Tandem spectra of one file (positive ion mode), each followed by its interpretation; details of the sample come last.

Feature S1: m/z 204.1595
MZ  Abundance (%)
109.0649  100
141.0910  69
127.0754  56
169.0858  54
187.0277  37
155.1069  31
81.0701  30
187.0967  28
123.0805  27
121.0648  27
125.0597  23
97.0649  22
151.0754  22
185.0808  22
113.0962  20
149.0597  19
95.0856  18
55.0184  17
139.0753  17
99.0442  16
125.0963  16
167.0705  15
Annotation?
Likely formula C10H18O3 ([M+NH4]+, ion C10H22NO3+). Confidence 0.79. Observed at 0.8 min.
Peaks:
55.0184 C3H3O+
81.0701 C6H9+
95.0856 C7H11+
97.0649 C6H9O+
99.0442 C5H7O2+
109.0649 C7H9O+
113.0962 C7H13O+
125.0963 C8H13O+
127.0754 C7H11O2+
141.0910 C8H13O2+
155.1069 C9H15O2+

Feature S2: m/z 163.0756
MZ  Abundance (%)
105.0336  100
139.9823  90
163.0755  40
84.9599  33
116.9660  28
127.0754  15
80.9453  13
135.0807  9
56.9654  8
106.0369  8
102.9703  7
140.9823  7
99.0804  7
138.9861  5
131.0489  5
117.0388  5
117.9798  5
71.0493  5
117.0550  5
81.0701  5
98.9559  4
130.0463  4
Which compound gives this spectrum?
Composition C10H11O2+; not identified further. May be an in-source fragment. Some main peaks are unassigned, so the spectrum may be mixed. Observed at 0.8 min.

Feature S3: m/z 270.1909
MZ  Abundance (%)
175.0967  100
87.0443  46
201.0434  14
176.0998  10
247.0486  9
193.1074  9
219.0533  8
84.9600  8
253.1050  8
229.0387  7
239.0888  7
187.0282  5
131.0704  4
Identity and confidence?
Tentative composition C11H28NO6+. Confidence 0.65. Observed at 0.8 min.
Peaks:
87.0443 C4H7O2+
131.0704 C6H11O3+
175.0967 C8H15O4+
193.1074 C8H17O5+

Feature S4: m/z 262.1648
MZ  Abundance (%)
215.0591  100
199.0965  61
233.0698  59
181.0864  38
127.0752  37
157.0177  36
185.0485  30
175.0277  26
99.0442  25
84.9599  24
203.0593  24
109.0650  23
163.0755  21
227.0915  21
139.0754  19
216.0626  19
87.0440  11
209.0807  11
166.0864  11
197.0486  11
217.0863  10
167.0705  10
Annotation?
Composition C12H24NO5+; not identified further. This scan alone may not settle the call. Some main peaks are unassigned, so the spectrum may be mixed. Observed at 0.8 min.

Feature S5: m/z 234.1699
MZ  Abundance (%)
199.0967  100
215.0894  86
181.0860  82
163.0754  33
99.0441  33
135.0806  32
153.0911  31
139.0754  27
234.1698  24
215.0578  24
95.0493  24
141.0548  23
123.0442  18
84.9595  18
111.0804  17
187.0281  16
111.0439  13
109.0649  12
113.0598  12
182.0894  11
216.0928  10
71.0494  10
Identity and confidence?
Likely formula C11H20O4 ([M+NH4]+, ion C11H24NO4+). Some main peaks are unassigned, so the spectrum may be mixed. Observed at 0.8 min.

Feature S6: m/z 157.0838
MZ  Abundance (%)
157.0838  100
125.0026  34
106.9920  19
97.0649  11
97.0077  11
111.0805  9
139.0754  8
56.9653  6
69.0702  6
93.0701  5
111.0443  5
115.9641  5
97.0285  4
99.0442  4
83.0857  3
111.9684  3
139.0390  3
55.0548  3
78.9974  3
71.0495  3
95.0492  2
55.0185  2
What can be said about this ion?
Tentative composition C6H14NaO3+. Observed at 0.8 min.

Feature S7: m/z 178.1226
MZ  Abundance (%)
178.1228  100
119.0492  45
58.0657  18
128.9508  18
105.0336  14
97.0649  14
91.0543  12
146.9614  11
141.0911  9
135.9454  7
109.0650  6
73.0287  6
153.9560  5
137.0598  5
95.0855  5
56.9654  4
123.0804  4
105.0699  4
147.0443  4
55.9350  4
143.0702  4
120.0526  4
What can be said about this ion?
[M]+ of C11H16NO; a weak lead is trimethyl(phenacyl)azanium, C[N+](C)(C)CC(=O)c1ccccc1 or something close to it. Confidence 0.51. Observed at 0.9 min.
Peaks:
58.0657 C3H8N+
91.0543 C7H7+
95.0855 C7H11+
97.0649 C6H9O+
105.0336 C7H5O+
105.0699 C8H9+
109.0650 C7H9O+
119.0492 C8H7O+
178.1228 precursor
Candidates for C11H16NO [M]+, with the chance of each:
trimethyl(phenacyl)azanium, C[N+](C)(C)CC(=O)c1ccccc1 0.50
other 0.50

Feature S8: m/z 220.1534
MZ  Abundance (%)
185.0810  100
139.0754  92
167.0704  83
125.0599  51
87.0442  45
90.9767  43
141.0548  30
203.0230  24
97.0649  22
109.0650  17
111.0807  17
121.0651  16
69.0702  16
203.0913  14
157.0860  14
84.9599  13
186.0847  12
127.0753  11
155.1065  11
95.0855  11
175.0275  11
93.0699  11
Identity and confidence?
Likely formula C10H18O4 ([M+NH4]+, ion C10H22NO4+). This scan alone may not settle the call. Confidence 0.83. Observed at 0.9 min.
Peaks:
69.0702 C5H9+
87.0442 C4H7O2+
93.0699 C7H9+
95.0855 C7H11+
97.0649 C6H9O+
109.0650 C7H9O+
111.0807 C7H11O+
121.0651 C8H9O+
125.0599 C7H9O2+
127.0753 C7H11O2+
139.0754 C8H11O2+
155.1065 C9H15O2+
157.0860 C8H13O3+

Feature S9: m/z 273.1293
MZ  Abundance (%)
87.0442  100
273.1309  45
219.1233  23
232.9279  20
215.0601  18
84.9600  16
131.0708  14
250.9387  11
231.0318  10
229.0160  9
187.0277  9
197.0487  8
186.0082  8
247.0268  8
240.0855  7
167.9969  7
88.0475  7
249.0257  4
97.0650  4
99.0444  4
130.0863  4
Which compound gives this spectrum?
Tentative composition C11H22NaO6+. This scan alone may not settle the call. Confidence 0.68. Observed at 0.8 min.
Peaks:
87.0442 C4H7O2+
131.0708 C6H11O3+
219.1233 C10H19O5+
273.1309 precursor

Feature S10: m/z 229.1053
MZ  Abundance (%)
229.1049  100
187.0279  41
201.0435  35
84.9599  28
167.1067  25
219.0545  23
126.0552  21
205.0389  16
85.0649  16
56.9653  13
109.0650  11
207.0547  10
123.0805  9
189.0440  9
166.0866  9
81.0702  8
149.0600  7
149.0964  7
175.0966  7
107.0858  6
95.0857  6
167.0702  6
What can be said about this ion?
Tentative composition C9H18NaO5+. This scan alone may not settle the call. Some main peaks are unassigned, so the spectrum may be mixed. Observed at 0.8 min.

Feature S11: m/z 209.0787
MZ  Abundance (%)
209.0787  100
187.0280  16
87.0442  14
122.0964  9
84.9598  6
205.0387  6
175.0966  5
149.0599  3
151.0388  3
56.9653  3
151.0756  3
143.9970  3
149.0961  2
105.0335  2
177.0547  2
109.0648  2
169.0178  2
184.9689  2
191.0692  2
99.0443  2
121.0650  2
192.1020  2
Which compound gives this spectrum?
Composition C9H14NaO4+; not identified further. Another ion of the same compound would help confirm this. Observed at 0.8 min.

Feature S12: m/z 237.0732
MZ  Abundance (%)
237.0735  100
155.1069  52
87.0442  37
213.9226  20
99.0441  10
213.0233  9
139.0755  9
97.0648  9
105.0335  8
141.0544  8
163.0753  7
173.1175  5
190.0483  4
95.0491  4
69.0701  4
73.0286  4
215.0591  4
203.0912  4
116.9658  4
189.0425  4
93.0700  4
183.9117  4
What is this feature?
Likely formula C10H14O5 ([M+Na]+, ion C10H14NaO5+). This scan alone may not settle the call. Confidence 0.73. Observed at 0.9 min.
Peaks:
69.0701 C5H9+
73.0286 C3H5O2+
87.0442 C4H7O2+
93.0700 C7H9+
95.0491 C6H7O+
97.0648 C6H9O+
99.0441 C5H7O2+
105.0335 C7H5O+
139.0755 C8H11O2+
141.0544 C7H9O3+
163.0753 C10H11O2+
237.0735 precursor

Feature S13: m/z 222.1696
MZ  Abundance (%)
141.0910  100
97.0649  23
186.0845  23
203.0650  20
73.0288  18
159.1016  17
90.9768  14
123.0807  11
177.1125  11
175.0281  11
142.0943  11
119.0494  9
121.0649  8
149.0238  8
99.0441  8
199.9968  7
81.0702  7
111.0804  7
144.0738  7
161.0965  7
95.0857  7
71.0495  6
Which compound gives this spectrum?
Likely formula C10H20O4 ([M+NH4]+, ion C10H24NO4+). Confidence 0.76. Observed at 0.8 min.
Peaks:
71.0495 C4H7O+
73.0288 C3H5O2+
81.0702 C6H9+
95.0857 C7H11+
97.0649 C6H9O+
99.0441 C5H7O2+
111.0804 C7H11O+
121.0649 C8H9O+
141.0910 C8H13O2+
159.1016 C8H15O3+
177.1125 C8H17O4+

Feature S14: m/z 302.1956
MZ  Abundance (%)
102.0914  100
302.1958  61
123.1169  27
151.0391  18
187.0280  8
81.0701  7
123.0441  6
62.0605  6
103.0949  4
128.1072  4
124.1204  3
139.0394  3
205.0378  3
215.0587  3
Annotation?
Likely CC1(C)CC(OC(=O)CCC(=O)O)CC(C)(C)N1CCO (C15H27NO5, [M+H]+). Confidence 0.70. Observed at 0.8 min.
Peaks:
62.0605 C2H8NO+
81.0701 C6H9+
102.0914 C5H12NO+
123.0441 C7H7O2+
123.1169 C9H15+
151.0391 C8H7O3+
302.1958 precursor
Candidates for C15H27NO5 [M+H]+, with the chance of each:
CC1(C)CC(OC(=O)CCC(=O)O)CC(C)(C)N1CCO 0.70
other 0.30

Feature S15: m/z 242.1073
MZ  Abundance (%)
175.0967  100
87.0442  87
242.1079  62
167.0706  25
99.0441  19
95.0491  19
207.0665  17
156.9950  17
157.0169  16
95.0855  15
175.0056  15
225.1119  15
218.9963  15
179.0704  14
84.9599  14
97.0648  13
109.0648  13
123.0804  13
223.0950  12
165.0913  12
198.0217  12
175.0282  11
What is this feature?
Small ions: 95.0855 C7H11+. Observed at 0.9 min.

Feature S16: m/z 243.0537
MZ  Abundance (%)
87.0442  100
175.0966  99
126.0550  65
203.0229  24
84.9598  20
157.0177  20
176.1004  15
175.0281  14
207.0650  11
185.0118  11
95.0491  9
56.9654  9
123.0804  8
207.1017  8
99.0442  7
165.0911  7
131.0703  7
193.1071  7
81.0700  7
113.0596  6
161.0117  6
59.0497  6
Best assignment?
Small ions: 87.0442 C4H7O2+, 81.0700 C6H9+, 59.0497 C3H7O+. Observed at 0.8 min.

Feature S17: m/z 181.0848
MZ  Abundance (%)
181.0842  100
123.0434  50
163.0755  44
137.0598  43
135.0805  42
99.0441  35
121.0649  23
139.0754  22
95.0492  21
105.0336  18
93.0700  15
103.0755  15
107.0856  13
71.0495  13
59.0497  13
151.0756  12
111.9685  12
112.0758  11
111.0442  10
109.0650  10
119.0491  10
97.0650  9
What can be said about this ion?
Precursor loses H2O to 163.0755, C2H2O to 139.0754, CH2O2 to 135.0805, C2H4O2 to 121.0649. Small ions: 109.0650 C7H9O+, 107.0856 C8H11+, 97.0650 C6H9O+, 93.0700 C7H9+, 71.0495 C4H7O+, 59.0497 C3H7O+. Observed at 0.8 min.

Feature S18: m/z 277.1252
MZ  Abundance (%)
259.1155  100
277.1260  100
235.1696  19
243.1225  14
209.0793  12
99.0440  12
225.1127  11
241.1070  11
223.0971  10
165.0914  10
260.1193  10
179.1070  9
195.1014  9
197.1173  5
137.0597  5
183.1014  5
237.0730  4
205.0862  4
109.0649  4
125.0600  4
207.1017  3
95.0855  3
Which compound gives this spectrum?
Likely formula C10H22O7 ([M+Na]+, ion C10H22NaO7+). Confidence 0.73. Observed at 0.9 min.
Peaks:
99.0440 C5H7O2+
137.0597 C8H9O2+
183.1014 C10H15O3+
259.1155 C10H20NaO6+
277.1260 precursor

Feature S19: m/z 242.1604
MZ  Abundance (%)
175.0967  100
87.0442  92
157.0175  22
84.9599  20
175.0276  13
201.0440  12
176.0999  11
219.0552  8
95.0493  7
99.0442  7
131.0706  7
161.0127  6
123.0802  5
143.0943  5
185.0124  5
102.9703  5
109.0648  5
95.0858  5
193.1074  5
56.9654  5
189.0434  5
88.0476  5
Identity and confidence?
Likely formula C9H20O6 ([M+NH4]+, ion C9H24NO6+). Confidence 0.76. Observed at 0.8 min.
Peaks:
87.0442 C4H7O2+
95.0493 C6H7O+
95.0858 C7H11+
99.0442 C5H7O2+
109.0648 C7H9O+
131.0706 C6H11O3+
175.0967 C8H15O4+
193.1074 C8H17O5+

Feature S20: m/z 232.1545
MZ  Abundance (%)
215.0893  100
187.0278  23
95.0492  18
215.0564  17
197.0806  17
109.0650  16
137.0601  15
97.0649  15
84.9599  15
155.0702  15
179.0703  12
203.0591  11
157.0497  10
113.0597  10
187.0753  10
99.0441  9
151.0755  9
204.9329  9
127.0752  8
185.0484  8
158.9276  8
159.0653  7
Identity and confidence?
Likely formula C11H18O4 ([M+NH4]+, ion C11H22NO4+). Some main peaks are unassigned, so the spectrum may be mixed. Observed at 0.8 min.

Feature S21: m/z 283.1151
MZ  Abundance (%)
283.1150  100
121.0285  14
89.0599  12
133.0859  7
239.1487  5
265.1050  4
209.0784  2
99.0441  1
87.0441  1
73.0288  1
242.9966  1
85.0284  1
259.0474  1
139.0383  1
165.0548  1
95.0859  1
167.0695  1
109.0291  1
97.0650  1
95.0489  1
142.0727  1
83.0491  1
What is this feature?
Tentative composition C12H20NaO6+. This scan alone may not settle the call. Confidence 0.82. Observed at 0.9 min.
Peaks:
73.0288 C3H5O2+
83.0491 C5H7O+
85.0284 C4H5O2+
87.0441 C4H7O2+
89.0599 C4H9O2+
95.0489 C6H7O+
95.0859 C7H11+
97.0650 C6H9O+
99.0441 C5H7O2+
109.0291 C6H5O2+
121.0285 C7H5O2+
133.0859 C6H13O3+
139.0383 C7H7O3+
165.0548 C9H9O3+
167.0695 C9H11O3+
209.0784 C9H14NaO4+
265.1050 C12H18NaO5+
283.1150 precursor

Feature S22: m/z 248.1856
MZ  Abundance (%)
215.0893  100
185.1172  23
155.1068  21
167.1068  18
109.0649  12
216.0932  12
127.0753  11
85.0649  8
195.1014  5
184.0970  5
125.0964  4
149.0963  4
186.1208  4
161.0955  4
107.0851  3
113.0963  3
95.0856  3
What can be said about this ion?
Likely formula C12H22O4 ([M+NH4]+, ion C12H26NO4+). Observed at 0.8 min.

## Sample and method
Species: Homo sapiens
Instrument: Q Exactive
Study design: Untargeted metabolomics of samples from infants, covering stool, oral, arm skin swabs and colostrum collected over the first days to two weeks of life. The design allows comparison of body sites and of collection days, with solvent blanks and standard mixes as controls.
This injection: time: day 3; material: arm skin swab; method: C18 reverse phase, positive ESI, Q Exactive; extract: ethanol-water (9:1)
